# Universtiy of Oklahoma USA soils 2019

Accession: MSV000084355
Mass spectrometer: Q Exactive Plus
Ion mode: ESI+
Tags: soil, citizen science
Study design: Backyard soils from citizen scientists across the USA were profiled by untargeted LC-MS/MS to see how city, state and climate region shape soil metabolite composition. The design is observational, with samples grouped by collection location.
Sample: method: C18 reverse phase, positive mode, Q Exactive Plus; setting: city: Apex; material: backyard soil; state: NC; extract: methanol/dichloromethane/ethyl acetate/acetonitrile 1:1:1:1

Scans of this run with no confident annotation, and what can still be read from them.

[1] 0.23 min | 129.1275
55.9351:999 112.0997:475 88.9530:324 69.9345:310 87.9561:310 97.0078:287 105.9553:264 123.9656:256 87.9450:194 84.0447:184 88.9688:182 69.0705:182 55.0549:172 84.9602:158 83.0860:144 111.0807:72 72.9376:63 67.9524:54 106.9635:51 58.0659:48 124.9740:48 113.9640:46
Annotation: Likely formula C8H16O ([M+H]+, ion C8H17O+). Some main peaks are unassigned, so the spectrum may be mixed.

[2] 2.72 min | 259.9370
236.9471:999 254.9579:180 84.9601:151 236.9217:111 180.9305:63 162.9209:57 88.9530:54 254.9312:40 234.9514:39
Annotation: Reads as inorganic or metal-containing ion.

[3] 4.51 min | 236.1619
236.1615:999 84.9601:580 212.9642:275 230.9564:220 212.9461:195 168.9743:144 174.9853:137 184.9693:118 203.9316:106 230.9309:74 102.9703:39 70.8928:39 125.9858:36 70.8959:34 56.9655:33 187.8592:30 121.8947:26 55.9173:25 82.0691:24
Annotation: Reads as inorganic or metal-containing ion.

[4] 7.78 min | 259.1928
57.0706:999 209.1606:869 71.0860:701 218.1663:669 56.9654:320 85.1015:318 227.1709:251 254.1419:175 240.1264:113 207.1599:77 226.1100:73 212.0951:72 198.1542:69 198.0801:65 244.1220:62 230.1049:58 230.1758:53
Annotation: Small ions: 85.1015 C6H13+, 71.0860 C5H11+, 57.0706 C4H9+. Formula: undetermined. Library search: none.

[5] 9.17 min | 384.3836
338.3412:999[C22H44NO+ (C2H6O lost)] 69.0705:332[C5H9+] 321.3157:268[C22H41O+ (C2H9NO lost)] 57.0706:225[C4H9+] 83.0859:189[C6H11+] 55.0549:158[C4H7+] 81.0703:153[C6H9+] 97.1015:134[C7H13+] 135.1165:123[C10H15+] 95.0858:111[C7H11+] 111.1166:102[C8H15+] 71.0859:62[C5H11+] 303.3030:57 67.0547:53[C5H7+] 100.0760:47[C5H10NO+] 107.0856:46[C8H11+] 121.1012:42[C9H13+] 109.1016:40[C8H13+] 93.0698:34 85.1015:33 348.1658:33 125.0964:32
Annotation: Likely formula C24H49NO2 ([M+H]+, ion C24H50NO2+).

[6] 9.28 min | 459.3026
347.1762:999[C20H28O3P+ (C8H16 lost)] 235.0515:871[C12H12O3P+] 291.1142:544[C16H20O3P+ (C12H24 lost)] 57.0706:416[C4H9+] 403.2390:383[C24H36O3P+ (C4H8 lost)] 95.0494:304 91.0548:34 459.2991:30[C28H44O3P+ (precursor)]
Annotation: Likely formula C28H43O3P ([M+H]+, ion C28H44O3P+).
Candidates for C28H43O3P [M+H]+, with the chance of each: bis(2,4-ditert-butylphenyl) hydrogen phosphite, CC(C)(C)c1ccc(OP(O)Oc2ccc(C(C)(C)C)cc2C(C)(C)C)c(C(C)(C)C)c1, p=49%; bis(3,5-ditert-butylphenyl) hydrogen phosphite, CC(C)(C)c1cc(OP(O)Oc2cc(C(C)(C)C)cc(C(C)(C)C)c2)cc(C(C)(C)C)c1, p=3%; bis(3,4-ditert-butylphenyl) hydrogen phosphite, CC(C)(C)c1ccc(OP(O)Oc2ccc(C(C)(C)C)c(C(C)(C)C)c2)cc1C(C)(C)C, p=3%; not listed, p=45%

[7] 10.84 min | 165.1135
165.1133:999[C8H13N4+ (precursor)] 83.0608:593[C4H7N2+ (C4H6N2 lost)] 124.0869:448[C6H10N3+ (C2H3N lost)] 148.0867:380[C8H10N3+ (NH3 lost)] 83.0244:313 122.0714:230[C6H8N3+ (C2H5N lost)] 107.0606:172[C6H7N2+ (C2H6N2 lost)] 81.0451:124[C4H5N2+ (C4H8N2 lost)] 97.0764:121[C5H9N2+ (C3H4N2 lost)] 123.0790:121[C6H9N3+•] 56.0502:118[C3H6N+ (C5H7N3 lost)] 125.0947:110 111.0793:107 138.1024:103[C7H12N3+ (HCN lost)] 123.0917:99[C7H11N2+ (CH2N2 lost)] 124.0506:94 98.0717:92[C4H8N3+ (C4H5N lost)] 123.0665:77[C5H7N4+ (C3H6 lost)] 59.0610:73[C2H7N2+ (C6H6N2 lost)] 95.0608:69[C5H7N2+ (C3H6N2 lost)] 110.0715:63[C5H8N3+ (C3H5N lost)] 68.0501:61[C4H6N+ (C4H7N3 lost)]
Annotation: Composition C8H13N4+; not identified further. A better scan would help confirm this.

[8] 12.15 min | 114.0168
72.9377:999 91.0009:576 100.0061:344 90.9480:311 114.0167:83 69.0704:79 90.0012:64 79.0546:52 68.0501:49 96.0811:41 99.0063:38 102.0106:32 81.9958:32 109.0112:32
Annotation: Formula: undetermined. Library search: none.

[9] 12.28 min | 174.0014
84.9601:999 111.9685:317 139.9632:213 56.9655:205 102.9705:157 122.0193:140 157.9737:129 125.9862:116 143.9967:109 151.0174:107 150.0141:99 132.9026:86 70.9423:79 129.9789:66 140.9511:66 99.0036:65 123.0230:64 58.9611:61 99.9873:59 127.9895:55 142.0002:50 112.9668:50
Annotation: Reads as inorganic or metal-containing ion.
